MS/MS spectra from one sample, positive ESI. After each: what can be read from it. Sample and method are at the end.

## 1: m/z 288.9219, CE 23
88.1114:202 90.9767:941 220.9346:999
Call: Reads as inorganic or metal-containing ion. This scan alone may not settle the call. RT = 3.7 min

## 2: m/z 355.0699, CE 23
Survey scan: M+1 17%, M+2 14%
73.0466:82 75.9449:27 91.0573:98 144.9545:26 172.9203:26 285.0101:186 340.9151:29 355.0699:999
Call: Reads as siloxane background ion. RT = 3.7 min

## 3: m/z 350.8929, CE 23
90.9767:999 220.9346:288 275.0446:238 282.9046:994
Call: Reads as inorganic or metal-containing ion. RT = 3.7 min

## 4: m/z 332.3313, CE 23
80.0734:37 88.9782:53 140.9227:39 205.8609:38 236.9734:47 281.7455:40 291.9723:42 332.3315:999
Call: Ion formula C23H42N+; adduct and structure open. This scan alone may not settle the call. RT = 3.7 min

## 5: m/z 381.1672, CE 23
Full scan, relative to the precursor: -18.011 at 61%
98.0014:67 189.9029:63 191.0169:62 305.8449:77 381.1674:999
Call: Tentative composition C21H26NaO5+. This ion alone may not settle the call. RT = 3.7 min

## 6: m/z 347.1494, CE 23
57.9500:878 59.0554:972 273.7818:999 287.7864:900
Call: Tentative composition C19H23O6+. This scan alone may not settle the call. Some main peaks are unassigned, so the spectrum may be mixed. RT = 3.7 min

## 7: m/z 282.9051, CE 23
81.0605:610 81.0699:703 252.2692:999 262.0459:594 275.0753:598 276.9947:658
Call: Tentative composition C8H5KO3PS2+. This scan alone may not settle the call. The spectrum may be mixed. RT = 3.7 min

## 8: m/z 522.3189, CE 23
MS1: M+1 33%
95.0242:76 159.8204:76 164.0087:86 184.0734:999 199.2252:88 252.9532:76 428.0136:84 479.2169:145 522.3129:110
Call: Tentative composition C25H49NO8P+. RT = 3.7 min.
Peak formulas, by exact mass: 522.3129: C25H49NO8P+ (precursor) | 184.0734: C5H15NO4P+

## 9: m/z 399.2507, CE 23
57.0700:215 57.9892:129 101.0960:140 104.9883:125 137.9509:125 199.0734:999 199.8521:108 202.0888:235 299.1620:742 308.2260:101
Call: [M+H]+ of C18H39O7P; best candidate, uncertain: Tri(butoxyethyl)phosphate, CCCCOCCOP(=O)(OCCOCCCC)OCCOCCCC. Likely class: Organic phosphoric acids and derivatives. The spectrum may be mixed. RT = 3.7 min.
Peak formulas, by exact mass: 299.1620: C12H28O6P+ | 199.0734: C6H16O5P+ | 101.0960: C6H13O+ | 57.0700: C4H9+
Ranked candidates for C18H39O7P [M+H]+: Tri(butoxyethyl)phosphate, CCCCOCCOP(=O)(OCCOCCCC)OCCOCCCC (73%) | tris[1-(2-methylpropoxy)ethyl] phosphate, CC(C)COC(C)OP(=O)(OC(C)OCC(C)C)OC(C)OCC(C)C (10%) | none of these (17%)

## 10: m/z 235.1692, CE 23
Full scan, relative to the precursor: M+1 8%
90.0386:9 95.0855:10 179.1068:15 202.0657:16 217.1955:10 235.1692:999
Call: Ion formula C15H23O2+; adduct and structure open. This scan alone may not settle the call. RT = 3.7 min

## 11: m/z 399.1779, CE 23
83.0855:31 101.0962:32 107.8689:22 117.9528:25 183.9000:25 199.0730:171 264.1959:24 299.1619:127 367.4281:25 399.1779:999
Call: Tentative composition C21H28NaO6+. This scan alone may not settle the call. The spectrum may be mixed. RT = 3.7 min.
Peak formulas, by exact mass: 399.1779: C21H28NaO6+ (precursor) | 299.1619: C17H24NaO3+ | 199.0730: C11H12NaO2+ | 101.0962: C6H13O+ | 83.0855: C6H11+

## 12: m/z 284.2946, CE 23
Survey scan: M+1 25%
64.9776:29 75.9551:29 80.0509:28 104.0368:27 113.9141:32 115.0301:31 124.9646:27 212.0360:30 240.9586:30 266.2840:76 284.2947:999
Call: Tentative composition C18H38NO+. RT = 3.7 min

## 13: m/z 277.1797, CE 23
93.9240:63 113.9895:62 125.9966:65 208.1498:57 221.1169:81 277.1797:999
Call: Tentative composition C17H25O3+. This scan alone may not settle the call. RT = 3.7 min

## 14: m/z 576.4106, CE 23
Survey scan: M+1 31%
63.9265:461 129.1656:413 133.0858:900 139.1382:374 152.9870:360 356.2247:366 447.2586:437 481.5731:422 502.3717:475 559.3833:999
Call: Tentative composition C30H58NO9+. This scan alone may not settle the call. RT = 3.7 min

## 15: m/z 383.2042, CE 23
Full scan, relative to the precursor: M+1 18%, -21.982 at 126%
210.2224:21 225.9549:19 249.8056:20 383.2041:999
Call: Tentative composition C18H32NaO7+. This scan alone may not settle the call. RT = 3.7 min

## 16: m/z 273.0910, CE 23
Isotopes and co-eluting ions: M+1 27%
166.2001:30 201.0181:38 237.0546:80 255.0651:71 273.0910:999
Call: Tentative composition C19H13O2+. This scan alone may not settle the call. RT = 3.7 min

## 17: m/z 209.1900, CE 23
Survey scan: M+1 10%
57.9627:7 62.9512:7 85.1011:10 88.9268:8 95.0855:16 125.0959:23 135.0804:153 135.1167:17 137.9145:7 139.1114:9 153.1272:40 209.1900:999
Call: Ion formula C14H25O+; adduct and structure open. RT = 3.7 min

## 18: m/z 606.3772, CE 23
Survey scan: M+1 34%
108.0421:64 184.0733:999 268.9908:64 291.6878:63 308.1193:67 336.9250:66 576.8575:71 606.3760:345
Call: Tentative composition C30H57NO9P+. This scan alone may not settle the call. RT = 3.8 min.
Peak formulas, by exact mass: 606.3760: C30H57NO9P+ (precursor) | 184.0733: C5H15NO4P+

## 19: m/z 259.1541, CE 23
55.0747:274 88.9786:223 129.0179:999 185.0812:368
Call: Likely formula C13H22O5 ([M+H]+, ion C13H23O5+). This scan alone may not settle the call. RT = 3.8 min.
Peak formulas, by exact mass: 185.0812: C9H13O4+ (C4H10O lost) | 129.0179: C5H5O4+
Ranked candidates for C13H22O5 [M+H]+: dibutyl 3-oxopentanedioate, CCCCOC(=O)CC(=O)CC(=O)OCCCC (7%) | dibutyl 2-acetylpropanedioate, CCCCOC(=O)C(C(C)=O)C(=O)OCCCC (4%) | none of these (89%)

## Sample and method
Sample origin: Homo sapiens
Instrument: Thermo Orbitrap Exploris 240
Preparation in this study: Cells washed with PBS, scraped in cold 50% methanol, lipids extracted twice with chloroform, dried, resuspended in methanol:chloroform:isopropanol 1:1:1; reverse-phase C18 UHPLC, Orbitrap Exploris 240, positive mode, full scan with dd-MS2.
Sample metadata: strain: HFF-hTERT fibroblasts; time: 72 hours post infection; material: cultured fibroblast cells; treatment: mock infection; sample source: Primary human fibroblast cells (HFF)
Dataset: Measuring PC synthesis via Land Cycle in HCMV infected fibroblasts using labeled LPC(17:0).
